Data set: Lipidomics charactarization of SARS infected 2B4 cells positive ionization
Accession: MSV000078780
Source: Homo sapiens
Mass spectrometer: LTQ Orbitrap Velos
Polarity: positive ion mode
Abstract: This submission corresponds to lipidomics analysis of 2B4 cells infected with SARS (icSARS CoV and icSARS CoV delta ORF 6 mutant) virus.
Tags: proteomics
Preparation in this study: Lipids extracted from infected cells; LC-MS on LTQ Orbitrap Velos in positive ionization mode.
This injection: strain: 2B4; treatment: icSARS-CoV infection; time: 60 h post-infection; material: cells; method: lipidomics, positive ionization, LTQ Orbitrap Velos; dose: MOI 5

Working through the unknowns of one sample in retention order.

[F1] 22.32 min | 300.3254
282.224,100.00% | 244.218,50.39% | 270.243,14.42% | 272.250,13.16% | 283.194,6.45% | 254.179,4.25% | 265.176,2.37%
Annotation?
Best ion formula, uncertain: C19H42NO+. A better scan would help confirm this. Some main peaks are unassigned, so the spectrum may be mixed.

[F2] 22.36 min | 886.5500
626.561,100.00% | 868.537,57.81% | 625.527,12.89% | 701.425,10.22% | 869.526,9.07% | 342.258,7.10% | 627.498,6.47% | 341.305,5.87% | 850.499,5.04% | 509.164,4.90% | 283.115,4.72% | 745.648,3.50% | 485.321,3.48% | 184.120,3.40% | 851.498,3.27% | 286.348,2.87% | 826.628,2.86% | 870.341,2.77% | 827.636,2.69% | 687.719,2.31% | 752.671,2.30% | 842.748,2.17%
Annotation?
Best ion formula, uncertain: C50H81NO10P+. A better scan would help confirm this.

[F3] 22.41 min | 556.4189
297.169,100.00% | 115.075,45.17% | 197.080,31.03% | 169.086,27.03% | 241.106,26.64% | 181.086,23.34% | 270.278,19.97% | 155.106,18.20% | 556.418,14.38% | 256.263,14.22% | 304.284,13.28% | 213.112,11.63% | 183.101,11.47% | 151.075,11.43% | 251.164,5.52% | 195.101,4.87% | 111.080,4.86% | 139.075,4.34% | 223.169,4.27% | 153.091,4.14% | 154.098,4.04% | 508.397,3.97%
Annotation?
Best ion formula, uncertain: C31H58NO7+.
Peak formulas, by exact mass: 111.080 = C7H11O+; 115.075 = C6H11O2+; 139.075 = C8H11O2+; 151.075 = C9H11O2+; 153.091 = C9H13O2+; 155.106 = C9H15O2+; 169.086 = C9H13O3+; 181.086 = C10H13O3+; 183.101 = C10H15O3+; 195.101 = C11H15O3+; 197.080 = C10H13O4+; 213.112 = C11H17O4+; 223.169 = C14H23O2+; 241.106 = C12H17O5+; 251.164 = C15H23O3+; 256.263 = C16H34NO+; 270.278 = C17H36NO+; 297.169 = C16H25O5+; 304.284 = C17H38NO3+; 556.418 = C31H58NO7+ (precursor)

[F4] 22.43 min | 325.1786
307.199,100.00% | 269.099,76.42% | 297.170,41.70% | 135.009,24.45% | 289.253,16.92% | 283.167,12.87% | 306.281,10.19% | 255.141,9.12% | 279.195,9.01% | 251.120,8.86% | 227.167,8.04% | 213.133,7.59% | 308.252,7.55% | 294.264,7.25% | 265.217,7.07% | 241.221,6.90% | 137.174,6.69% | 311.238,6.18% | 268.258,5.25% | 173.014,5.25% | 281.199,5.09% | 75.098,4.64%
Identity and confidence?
Best ion formula, uncertain: C21H25O3+. A better scan would help confirm this. Some main peaks are unassigned, so the spectrum may be mixed.

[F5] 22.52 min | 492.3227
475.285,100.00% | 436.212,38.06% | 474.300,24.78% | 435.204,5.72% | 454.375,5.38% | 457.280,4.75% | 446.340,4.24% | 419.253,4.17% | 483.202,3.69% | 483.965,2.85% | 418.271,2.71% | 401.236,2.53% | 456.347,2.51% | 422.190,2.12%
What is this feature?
Best ion formula, uncertain: C28H47NO4P+. This ion alone may not settle the call.

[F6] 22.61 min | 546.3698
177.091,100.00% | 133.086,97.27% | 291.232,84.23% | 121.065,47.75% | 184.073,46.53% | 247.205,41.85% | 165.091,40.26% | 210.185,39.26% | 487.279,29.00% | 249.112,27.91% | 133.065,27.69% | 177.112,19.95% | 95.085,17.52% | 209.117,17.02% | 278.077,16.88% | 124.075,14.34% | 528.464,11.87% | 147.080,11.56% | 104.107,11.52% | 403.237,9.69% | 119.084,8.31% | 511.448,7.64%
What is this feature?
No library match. No formula scored well. Fragments with one fitting formula: 124.075 C7H10NO+, 121.065 C8H9O+, 119.084 C9H11+, 104.107 C5H14NO+, 95.085 C7H11+.

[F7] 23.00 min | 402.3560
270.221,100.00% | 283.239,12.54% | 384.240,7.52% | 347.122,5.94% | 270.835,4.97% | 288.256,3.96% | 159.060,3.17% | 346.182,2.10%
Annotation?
Best ion formula, uncertain: C23H48NO4+. A better scan would help confirm this.

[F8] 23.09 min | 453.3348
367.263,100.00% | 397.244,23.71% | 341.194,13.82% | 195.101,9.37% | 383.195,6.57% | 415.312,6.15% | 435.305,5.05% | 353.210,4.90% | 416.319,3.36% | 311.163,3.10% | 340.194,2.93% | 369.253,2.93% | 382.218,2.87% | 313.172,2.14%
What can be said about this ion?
Best ion formula, uncertain: C30H45O3+. A better scan would help confirm this.
Peak formulas, by exact mass: 195.101 = C11H15O3+; 353.210 = C23H29O3+; 367.263 = C25H35O2+ loss of C5H10O

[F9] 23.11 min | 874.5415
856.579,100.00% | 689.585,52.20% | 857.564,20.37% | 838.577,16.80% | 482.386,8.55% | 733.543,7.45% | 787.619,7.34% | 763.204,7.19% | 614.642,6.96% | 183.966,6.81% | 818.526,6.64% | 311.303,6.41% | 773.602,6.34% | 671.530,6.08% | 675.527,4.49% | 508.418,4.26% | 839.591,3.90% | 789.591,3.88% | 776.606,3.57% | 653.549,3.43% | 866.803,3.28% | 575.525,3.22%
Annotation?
Best ion formula, uncertain: C45H81NO13P+. This ion alone may not settle the call. Some main peaks are unassigned, so the spectrum may be mixed.

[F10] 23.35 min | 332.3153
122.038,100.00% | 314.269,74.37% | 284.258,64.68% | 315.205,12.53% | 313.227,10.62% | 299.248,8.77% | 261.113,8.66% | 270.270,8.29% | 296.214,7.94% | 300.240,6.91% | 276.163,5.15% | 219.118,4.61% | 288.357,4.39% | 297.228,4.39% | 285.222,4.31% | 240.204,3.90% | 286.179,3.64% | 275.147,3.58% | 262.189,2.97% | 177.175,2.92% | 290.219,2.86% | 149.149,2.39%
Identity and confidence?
Best ion formula, uncertain: C19H42NO3+. A better scan would help confirm this.

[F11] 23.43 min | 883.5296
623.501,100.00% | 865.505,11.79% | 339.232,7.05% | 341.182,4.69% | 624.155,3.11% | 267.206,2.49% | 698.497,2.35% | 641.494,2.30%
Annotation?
Ion C47H80O13P+, likely [M+H]+ of C47H79O13P; structure open.
Peak formulas, by exact mass: 339.232 = C23H31O2+

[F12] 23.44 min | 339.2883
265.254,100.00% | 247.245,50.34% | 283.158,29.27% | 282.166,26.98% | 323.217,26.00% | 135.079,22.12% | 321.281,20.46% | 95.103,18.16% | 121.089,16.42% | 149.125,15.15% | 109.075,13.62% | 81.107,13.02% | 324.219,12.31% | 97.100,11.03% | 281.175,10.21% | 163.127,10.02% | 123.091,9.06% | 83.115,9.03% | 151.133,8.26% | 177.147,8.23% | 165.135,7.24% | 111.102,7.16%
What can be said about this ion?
Best ion formula, uncertain: C21H39O3+. Some main peaks are unassigned, so the spectrum may be mixed.

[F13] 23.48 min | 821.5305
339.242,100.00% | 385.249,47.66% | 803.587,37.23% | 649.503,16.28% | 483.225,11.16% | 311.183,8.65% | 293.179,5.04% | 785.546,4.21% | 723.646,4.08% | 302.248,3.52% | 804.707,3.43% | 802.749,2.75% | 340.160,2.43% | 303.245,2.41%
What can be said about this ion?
Ion C46H78O10P+, likely [M+H]+ of C46H77O10P; structure open. A better scan would help confirm this.
Peak formulas, by exact mass: 311.183 = C17H27O5+; 385.249 = C21H38O4P+; 649.503 = C39H69O7+

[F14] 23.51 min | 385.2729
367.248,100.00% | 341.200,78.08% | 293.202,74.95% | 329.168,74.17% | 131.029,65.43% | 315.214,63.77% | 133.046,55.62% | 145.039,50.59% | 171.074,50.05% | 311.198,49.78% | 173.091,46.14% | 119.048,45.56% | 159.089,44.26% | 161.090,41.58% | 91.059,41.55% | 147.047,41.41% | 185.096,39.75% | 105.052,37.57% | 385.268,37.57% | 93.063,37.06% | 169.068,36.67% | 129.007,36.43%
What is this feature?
Best ion formula, uncertain: C25H37O3+. A better scan would help confirm this. Some main peaks are unassigned, so the spectrum may be mixed.

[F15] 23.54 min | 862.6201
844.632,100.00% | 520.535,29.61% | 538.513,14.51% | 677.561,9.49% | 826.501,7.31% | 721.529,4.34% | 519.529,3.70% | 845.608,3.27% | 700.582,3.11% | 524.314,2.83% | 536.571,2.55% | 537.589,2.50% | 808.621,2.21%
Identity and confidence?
Best ion formula, uncertain: C46H88NO13+. A better scan would help confirm this. Some main peaks are unassigned, so the spectrum may be mixed.

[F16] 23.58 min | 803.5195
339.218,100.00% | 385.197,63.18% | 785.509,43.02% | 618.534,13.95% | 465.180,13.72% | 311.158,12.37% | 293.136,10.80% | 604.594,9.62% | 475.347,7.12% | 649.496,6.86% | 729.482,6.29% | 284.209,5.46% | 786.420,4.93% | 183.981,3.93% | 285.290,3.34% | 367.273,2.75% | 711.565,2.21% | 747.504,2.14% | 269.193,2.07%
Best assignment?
Best ion formula, uncertain: C46H76O9P+. This ion alone may not settle the call.
Peak formulas, by exact mass: 293.136 = C16H21O5+; 339.218 = C19H31O5+; 385.197 = C16H34O8P+; 618.534 = C43H70O2+•; 649.496 = C39H70O5P+; 729.482 = C43H70O7P+ loss of C3H6O2; 785.509 = C46H74O8P+ loss of H2O

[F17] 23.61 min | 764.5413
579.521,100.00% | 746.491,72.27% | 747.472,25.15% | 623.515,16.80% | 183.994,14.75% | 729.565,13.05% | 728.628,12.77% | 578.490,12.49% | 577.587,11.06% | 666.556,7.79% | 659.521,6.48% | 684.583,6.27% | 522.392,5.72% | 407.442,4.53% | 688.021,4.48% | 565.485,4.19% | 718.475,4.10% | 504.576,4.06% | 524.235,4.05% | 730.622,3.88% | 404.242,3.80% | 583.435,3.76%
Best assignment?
Best ion formula, uncertain: C40H79NO10P+.
Peak formulas, by exact mass: 522.392 = C27H57NO6P+; 623.515 = C38H72O4P+

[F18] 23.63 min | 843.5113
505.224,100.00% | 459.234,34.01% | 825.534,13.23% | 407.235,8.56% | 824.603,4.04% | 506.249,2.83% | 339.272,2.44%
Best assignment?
Best ion formula, uncertain: C46H77NaO10P+. A better scan would help confirm this.

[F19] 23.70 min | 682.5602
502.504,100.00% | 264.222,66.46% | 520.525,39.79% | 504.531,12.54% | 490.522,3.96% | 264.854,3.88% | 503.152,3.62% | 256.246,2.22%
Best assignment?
Best ion formula, uncertain: C40H76NO7+. A better scan would help confirm this.

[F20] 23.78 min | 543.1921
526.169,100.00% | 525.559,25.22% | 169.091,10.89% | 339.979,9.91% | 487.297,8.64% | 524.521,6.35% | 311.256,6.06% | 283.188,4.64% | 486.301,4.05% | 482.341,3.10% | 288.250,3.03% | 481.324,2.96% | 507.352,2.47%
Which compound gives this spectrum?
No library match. Formula candidates: C23H35N4O7S2+, score 0.11.

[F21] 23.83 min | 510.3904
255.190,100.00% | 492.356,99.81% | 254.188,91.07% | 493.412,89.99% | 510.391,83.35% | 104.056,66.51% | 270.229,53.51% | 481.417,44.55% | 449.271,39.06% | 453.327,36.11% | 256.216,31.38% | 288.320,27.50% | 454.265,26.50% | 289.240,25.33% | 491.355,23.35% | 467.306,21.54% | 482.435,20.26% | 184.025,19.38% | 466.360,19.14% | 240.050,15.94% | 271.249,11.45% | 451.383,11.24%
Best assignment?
Composition C26H57NO6P+; not identified further. A better scan would help confirm this.

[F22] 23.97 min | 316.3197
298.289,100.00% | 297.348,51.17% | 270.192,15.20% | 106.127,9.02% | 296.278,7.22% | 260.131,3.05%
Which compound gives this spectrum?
Best ion formula, uncertain: C19H42NO2+.
